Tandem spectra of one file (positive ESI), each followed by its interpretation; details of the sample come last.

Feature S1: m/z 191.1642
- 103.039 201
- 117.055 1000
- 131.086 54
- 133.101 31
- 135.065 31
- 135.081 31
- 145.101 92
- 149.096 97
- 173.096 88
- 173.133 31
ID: Best ion formula, uncertain: C10H23O3+. The call may need more than this one scan. Much of the strong signal is not assigned to this ion. Eluted at 414 s.

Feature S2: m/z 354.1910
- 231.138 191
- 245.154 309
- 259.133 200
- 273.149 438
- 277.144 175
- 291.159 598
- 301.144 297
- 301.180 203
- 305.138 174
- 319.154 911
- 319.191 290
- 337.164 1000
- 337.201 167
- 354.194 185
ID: C18H28NO6+; most likely C18H24O6 as [M+NH4]+. No structure assigned. Eluted at 425 s.
Fragment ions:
- 231.138: C15H19O2+
- 245.154: C16H21O2+
- 259.133: C16H19O3+
- 273.149: C17H21O3+
- 277.144: C16H21O4+
- 291.159: C17H23O4+
- 301.144: C18H21O4+
- 305.138: C17H21O5+
- 319.154: C18H23O5+
- 354.194: precursor

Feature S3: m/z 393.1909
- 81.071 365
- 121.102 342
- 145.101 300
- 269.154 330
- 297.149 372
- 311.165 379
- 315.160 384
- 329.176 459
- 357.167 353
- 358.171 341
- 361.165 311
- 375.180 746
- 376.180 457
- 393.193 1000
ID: C21H29O7+; most likely C21H28O7 as [M+H]+. No structure assigned. Eluted at 435 s.
Fragment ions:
- 81.071: C6H9+
- 121.102: C9H13+
- 269.154: C18H21O2+
- 297.149: C19H21O3+
- 311.165: C20H23O3+
- 315.160: C19H23O4+
- 329.176: C20H25O4+
- 361.165: C20H25O6+
- 393.193: precursor
Possible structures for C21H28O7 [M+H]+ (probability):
- Nothospondin, COC1=C(C)C2CC(=O)OC3CC4C(C)C(O)C(O)C(=O)C4(C)C(C1=O)C32C 0.10
- Picrasin G, COC1=C(C)C2(O)CC(=O)OC3CC4C(C)CC(O)C(=O)C4(C)C(C1=O)C32C 0.06
- COC1=CC(C)C2CC3OC(=O)CC4C(C)(O)C(O)C(=O)C(C2(C)C1=O)C34C 0.06
- COC1=C(CO)C2CC(=O)OC3CC4C(C)CC(O)C(=O)C4(C)C(C1=O)C32C (in silico) 0.03
- COC1C(=O)C=C(C)C2CC3OC(=O)CC4C(C)C(O)C5(O)OCC34C5C21C 0.03
- none of these 0.72

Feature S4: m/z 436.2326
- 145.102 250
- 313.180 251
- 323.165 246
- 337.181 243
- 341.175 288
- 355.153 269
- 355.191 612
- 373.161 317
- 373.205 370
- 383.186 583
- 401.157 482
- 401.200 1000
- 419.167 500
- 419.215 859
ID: C23H34NO7+; most likely C23H30O7 as [M+NH4]+. No structure assigned. Eluted at 437 s.
Fragment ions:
- 313.180: C20H25O3+
- 323.165: C21H23O3+
- 337.181: C22H25O3+
- 341.175: C21H25O4+
- 355.191: C22H27O4+
- 383.186: C23H27O5+

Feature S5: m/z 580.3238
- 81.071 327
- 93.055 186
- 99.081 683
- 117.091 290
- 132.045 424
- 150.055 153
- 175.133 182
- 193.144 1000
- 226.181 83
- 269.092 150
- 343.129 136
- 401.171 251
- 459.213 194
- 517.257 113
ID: Small ions: 117.091 C6H13O2+, 99.081 C6H11O+, 93.055 C3H9O3+, 81.071 C6H9+. Eluted at 442 s.

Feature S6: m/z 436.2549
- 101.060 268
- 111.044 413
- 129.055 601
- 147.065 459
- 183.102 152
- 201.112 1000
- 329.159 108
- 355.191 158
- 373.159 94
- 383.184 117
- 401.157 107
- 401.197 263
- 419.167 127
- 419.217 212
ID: Likely (AA-BD)2 linear, O=C(O)CCCCC(=O)OCCCCOC(=O)CCCCC(=O)OCCCCO (C20H34O9, [M+NH4]+). Eluted at 445 s.
Fragment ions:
- 101.060: C5H9O2+
- 111.044: C6H7O2+
- 129.055: C6H9O3+
- 147.065: C6H11O4+
- 183.102: C10H15O3+
- 201.112: C10H17O4+
Possible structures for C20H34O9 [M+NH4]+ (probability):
- (AA-BD)2 linear, O=C(O)CCCCC(=O)OCCCCOC(=O)CCCCC(=O)OCCCCO 0.74
- none of these 0.26

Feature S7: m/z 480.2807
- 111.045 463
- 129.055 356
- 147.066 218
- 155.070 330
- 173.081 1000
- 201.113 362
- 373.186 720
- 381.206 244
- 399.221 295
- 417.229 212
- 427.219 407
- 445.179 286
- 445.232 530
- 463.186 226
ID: Best ion formula, uncertain: C22H42NO10+. Eluted at 449 s.
Fragment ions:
- 111.045: C6H7O2+
- 129.055: C6H9O3+
- 147.066: C6H11O4+
- 155.070: C8H11O3+
- 173.081: C8H13O4+
- 201.113: C10H17O4+

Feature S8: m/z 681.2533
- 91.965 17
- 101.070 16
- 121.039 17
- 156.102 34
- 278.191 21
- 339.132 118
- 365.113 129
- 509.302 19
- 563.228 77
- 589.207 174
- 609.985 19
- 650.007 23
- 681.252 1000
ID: Best ion formula, uncertain: C35H38N4NaO9+. Eluted at 452 s.
Fragment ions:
- 156.102: C8H14NO2+
- 278.191: C20H24N+
- 365.113: C18H18N2NaO5+
- 589.207: C32H30N4NaO6+
- 681.252: precursor

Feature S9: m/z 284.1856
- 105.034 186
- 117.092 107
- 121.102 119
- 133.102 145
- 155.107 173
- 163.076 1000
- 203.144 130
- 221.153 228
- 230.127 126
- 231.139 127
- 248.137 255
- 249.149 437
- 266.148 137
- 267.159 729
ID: C15H26NO4+; most likely C15H22O4 as [M+NH4]+. No structure assigned. Eluted at 452 s.
Fragment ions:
- 105.034: C7H5O+
- 117.092: C6H13O2+
- 121.102: C9H13+
- 155.107: C9H15O2+
- 203.144: C14H19O+
- 231.139: C15H19O2+
- 249.149: C15H21O3+
- 267.159: C15H23O4+

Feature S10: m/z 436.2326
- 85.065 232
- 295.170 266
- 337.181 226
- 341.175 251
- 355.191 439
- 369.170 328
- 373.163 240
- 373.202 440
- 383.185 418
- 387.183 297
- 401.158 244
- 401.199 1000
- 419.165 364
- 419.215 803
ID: C23H34NO7+; most likely C23H30O7 as [M+NH4]+. No structure assigned. Eluted at 457 s.
Fragment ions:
- 85.065: C5H9O+
- 295.170: C20H23O2+
- 337.181: C22H25O3+
- 341.175: C21H25O4+
- 355.191: C22H27O4+
- 369.170: C22H25O5+
- 373.202: C22H29O5+

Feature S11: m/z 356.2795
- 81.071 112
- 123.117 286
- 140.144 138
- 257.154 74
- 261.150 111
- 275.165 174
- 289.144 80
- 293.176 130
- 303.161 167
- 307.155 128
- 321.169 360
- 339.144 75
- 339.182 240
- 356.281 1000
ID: Best ion formula, uncertain: C20H38NO4+. Another ion of the same compound would help confirm this. Eluted at 459 s.

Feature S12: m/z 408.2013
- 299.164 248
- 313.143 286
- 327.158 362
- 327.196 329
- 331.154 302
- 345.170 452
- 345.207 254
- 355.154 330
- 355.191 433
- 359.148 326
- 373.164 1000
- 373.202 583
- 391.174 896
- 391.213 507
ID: C21H30NO7+; most likely C21H26O7 as [M+NH4]+. No structure assigned. Eluted at 460 s.

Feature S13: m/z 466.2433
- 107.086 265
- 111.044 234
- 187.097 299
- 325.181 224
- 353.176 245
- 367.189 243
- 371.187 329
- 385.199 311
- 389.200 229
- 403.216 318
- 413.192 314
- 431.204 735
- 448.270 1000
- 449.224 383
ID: C24H36NO8+; most likely C24H32O8 as [M+NH4]+. No structure assigned. Eluted at 466 s.
Fragment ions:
- 107.086: C8H11+
- 111.044: C6H7O2+
- 187.097: C9H15O4+
- 325.181: C21H25O3+
- 353.176: C22H25O4+
- 371.187: C22H27O5+

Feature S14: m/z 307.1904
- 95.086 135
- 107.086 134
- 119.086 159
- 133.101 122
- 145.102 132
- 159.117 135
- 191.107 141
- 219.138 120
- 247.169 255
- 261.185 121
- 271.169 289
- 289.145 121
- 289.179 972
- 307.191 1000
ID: Ion formula C18H27O4+; adduct and structure open. Eluted at 474 s.
Fragment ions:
- 95.086: C7H11+
- 107.086: C8H11+
- 119.086: C9H11+
- 159.117: C12H15+
- 191.107: C12H15O2+
- 219.138: C14H19O2+
- 247.169: C16H23O2+
- 261.185: C17H25O2+
- 271.169: C18H23O2+
- 307.191: precursor

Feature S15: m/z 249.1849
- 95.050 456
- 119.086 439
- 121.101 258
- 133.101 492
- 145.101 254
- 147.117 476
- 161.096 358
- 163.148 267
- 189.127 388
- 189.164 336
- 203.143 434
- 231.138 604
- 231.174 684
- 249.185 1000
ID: Ion formula C16H25O2+; adduct and structure open. A better scan would help confirm this. Eluted at 488 s.
Fragment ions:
- 95.050: C6H7O+
- 119.086: C9H11+
- 121.101: C9H13+
- 147.117: C11H15+
- 161.096: C11H13O+
- 163.148: C12H19+
- 189.127: C13H17O+
- 189.164: C14H21+
- 203.143: C14H19O+
- 249.185: precursor

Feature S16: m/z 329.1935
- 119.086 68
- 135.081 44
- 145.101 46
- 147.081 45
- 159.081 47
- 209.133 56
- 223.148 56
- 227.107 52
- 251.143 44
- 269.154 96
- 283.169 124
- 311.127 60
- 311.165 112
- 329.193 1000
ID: Ion formula C15H30NaO6+; adduct and structure open. Another ion of the same compound would help confirm this. Eluted at 492 s.

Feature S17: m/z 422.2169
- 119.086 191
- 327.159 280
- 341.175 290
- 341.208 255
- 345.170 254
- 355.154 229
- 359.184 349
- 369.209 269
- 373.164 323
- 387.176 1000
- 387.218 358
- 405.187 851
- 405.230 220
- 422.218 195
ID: C22H32NO7+; most likely C22H28O7 as [M+NH4]+. No structure assigned. Eluted at 495 s.

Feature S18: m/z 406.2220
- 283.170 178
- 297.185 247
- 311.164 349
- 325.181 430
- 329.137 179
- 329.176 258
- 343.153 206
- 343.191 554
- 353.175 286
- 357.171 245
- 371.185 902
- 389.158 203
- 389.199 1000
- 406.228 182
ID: C22H32NO6+; most likely C22H28O6 as [M+NH4]+. No structure assigned. Eluted at 497 s.
Fragment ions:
- 283.170: C19H23O2+
- 297.185: C20H25O2+
- 325.181: C21H25O3+
- 329.176: C20H25O4+
- 343.191: C21H27O4+
- 353.175: C22H25O4+
- 357.171: C21H25O5+
- 371.185: C22H27O5+
- 406.228: precursor

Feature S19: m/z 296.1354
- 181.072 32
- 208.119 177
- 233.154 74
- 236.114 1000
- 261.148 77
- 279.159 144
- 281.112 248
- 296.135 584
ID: Mass differences fit C2H4O2 to 236.114. Eluted at 508 s.

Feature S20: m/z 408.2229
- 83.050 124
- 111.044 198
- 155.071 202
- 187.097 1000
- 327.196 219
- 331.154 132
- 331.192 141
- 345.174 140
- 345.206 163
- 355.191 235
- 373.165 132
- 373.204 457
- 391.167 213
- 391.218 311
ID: Best ion formula, uncertain: C18H34NO9+. Much of the strong signal is not assigned to this ion. Eluted at 511 s.

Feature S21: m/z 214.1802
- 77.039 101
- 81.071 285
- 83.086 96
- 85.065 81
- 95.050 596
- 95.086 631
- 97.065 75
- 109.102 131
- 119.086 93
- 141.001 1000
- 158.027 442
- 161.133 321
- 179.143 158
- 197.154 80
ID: Ion formula C12H24NO2+; adduct and structure open. Eluted at 516 s.
Fragment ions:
- 77.039: C6H5+
- 81.071: C6H9+
- 83.086: C6H11+
- 85.065: C5H9O+
- 95.050: C6H7O+
- 95.086: C7H11+
- 97.065: C6H9O+
- 109.102: C8H13+
- 119.086: C9H11+
- 161.133: C12H17+
- 179.143: C12H19O+
- 197.154: C12H21O2+

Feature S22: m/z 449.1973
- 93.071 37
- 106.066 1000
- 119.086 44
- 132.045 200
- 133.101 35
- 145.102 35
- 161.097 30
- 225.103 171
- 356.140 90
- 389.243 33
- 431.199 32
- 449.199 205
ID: Best ion formula, uncertain: C28H25N4O2+. Eluted at 520 s.
Fragment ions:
- 106.066: C7H8N+
- 119.086: C9H11+
- 132.045: C8H6NO+
- 225.103: C14H13N2O+
- 356.140: C22H18N3O2+
- 449.199: precursor
Possible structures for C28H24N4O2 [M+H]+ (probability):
- Nc1ccc(Cc2ccc(NC(=O)Nc3ccc(Cc4ccc(N=C=O)cc4)cc3)cc2)cc1 0.12
- O=C1Nc2ccc(cc2)Cc2ccc(cc2)NC(=O)Nc2ccc(cc2)Cc2ccc(cc2)N1 (in silico) 0.04
- none of these 0.84

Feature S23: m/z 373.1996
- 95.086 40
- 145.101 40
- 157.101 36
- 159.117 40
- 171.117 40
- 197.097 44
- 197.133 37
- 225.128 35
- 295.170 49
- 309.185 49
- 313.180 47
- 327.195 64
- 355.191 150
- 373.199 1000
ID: Mass differences fit H2O to 355.191, CH2O2 to 327.195, C2H4O2 to 313.180, CH2O2 + H2O to 309.185. Small ions: 171.117 C13H15+, 159.117 C12H15+, 157.101 C12H13+, 95.086 C7H11+. Eluted at 527 s.

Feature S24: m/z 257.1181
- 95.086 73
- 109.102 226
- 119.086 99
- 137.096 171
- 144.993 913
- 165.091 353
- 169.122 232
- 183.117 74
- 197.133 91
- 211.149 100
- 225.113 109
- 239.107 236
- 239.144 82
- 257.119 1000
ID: Best ion formula, uncertain: C11H22NaO3S+. Eluted at 528 s.
Fragment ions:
- 95.086: C7H11+
- 109.102: C8H13+
- 119.086: C9H11+
- 137.096: C9H13O+
- 144.993: C3H6NaO3S+
- 169.122: C10H17O2+
- 257.119: precursor

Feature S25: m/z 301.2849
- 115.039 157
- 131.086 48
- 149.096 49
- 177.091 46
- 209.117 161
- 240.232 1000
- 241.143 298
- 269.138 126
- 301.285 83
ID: C17H37N2O2+; most likely C17H36N2O2 as [M+H]+. No structure assigned. Eluted at 532 s.
Fragment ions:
- 131.086: C10H11+
- 149.096: C10H13O+
- 240.232: C15H30NO+
- 301.285: precursor
Possible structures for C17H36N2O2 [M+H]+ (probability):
- lauramidopropyl dimethylamine oxide, CCCCCCCCCCCC(=O)NCCC[N+](C)(C)[O-] 0.38
- none of these 0.62

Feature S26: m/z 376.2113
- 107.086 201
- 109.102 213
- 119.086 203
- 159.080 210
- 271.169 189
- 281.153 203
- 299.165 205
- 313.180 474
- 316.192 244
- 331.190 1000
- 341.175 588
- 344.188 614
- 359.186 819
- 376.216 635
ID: Ranked ion formulas (unconfirmed): C21H30NO5+ (76% of fragment height). If C21H30NO5+: main product ions: 359.186 C21H27O5+, 344.188 C20H26NO4+, 341.175 C21H25O4+, 331.190 C20H27O4+, 316.192 C19H26NO3+, 313.180 C20H25O3+, 299.165 C19H23O3+, 159.080 C11H11O+, 119.086 C9H11+, 109.102 C8H13+, 107.086 C8H11+. Mass differences fit NH3 to 359.186, H2O + NH3 to 341.175, CH3NO to 331.190, C2H4O2 to 316.192. Eluted at 535 s.

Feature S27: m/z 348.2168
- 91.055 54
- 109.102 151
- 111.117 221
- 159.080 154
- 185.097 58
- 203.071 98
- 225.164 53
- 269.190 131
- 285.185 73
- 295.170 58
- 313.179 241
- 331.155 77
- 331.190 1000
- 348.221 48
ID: C20H30NO4+; most likely C20H26O4 as [M+NH4]+. No structure assigned. Eluted at 537 s.

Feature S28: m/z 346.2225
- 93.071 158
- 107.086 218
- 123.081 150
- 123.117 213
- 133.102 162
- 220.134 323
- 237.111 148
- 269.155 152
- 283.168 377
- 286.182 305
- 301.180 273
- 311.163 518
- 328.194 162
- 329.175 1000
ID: Ion formula C17H32NO6+; adduct and structure open. A better scan would help confirm this. Much of the strong signal is not assigned to this ion. Eluted at 540 s.

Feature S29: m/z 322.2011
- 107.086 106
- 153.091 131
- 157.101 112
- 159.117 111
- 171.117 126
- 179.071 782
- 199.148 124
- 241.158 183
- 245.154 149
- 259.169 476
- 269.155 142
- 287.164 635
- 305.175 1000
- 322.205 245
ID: C18H28NO4+; most likely C18H24O4 as [M+NH4]+. No structure assigned. Eluted at 544 s.
Fragment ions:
- 107.086: C8H11+
- 153.091: C9H13O2+
- 159.117: C12H15+
- 171.117: C13H15+
- 179.071: C10H11O3+
- 199.148: C15H19+
- 245.154: C16H21O2+
- 259.169: C17H23O2+
- 269.155: C18H21O2+
- 287.164: C18H23O3+
- 322.205: precursor

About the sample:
Source given for the study: environmental samples
Instrument: Q Exactive
Preparation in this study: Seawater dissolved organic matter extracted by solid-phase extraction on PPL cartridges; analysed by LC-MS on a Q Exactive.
Run details: extract: solid-phase extraction, PPL cartridge; setting: California Current Ecosystem, open ocean; material: seawater dissolved organic matter
Study: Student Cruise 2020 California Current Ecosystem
